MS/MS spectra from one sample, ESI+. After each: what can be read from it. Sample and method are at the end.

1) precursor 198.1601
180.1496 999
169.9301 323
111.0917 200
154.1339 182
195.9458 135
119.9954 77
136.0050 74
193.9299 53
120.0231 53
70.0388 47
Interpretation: Ion formula probably C10H20N3O+. The call may need more than this one scan. (p = 0.80). RT 1.6 min.
Fragment ions: 111.0917 C6H11N2+ loss of C4H9NO; 154.1339 C8H16N3+ loss of C2H4O; 180.1496 C10H18N3+ loss of H2O

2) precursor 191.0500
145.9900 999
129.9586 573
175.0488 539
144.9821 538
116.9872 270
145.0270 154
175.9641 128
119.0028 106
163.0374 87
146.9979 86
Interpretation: Reads as calcium adduct ion (CaC5H14N3Cl+). (p = 0.61). RT 1.7 min.

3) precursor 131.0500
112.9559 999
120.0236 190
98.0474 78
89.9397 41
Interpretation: Ion formula probably C9H7O+. The call may need more than this one scan. Some main peaks are unassigned, so the spectrum may be mixed. RT 2.5 min.

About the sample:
Source given for the study: environmental samples
MS platform: LTQ Orbitrap Velos Pro
Study design: Stream water from hydraulic-fracturing-impacted and unimpacted streams was amended with the biocide DBNPA and incubated in microcosms. The study looks for DBNPA degradation products and brominated by-products over time in biotic and abiotic microcosms.
Preparation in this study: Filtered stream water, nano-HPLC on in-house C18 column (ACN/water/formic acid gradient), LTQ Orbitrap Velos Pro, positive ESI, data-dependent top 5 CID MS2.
Time: day 28
Health: hydraulic fracturing impacted
Setting: Laurel stream
Microcosm type: abiotic
Material: stream water
Treatment: DBNPA biocide
Dataset: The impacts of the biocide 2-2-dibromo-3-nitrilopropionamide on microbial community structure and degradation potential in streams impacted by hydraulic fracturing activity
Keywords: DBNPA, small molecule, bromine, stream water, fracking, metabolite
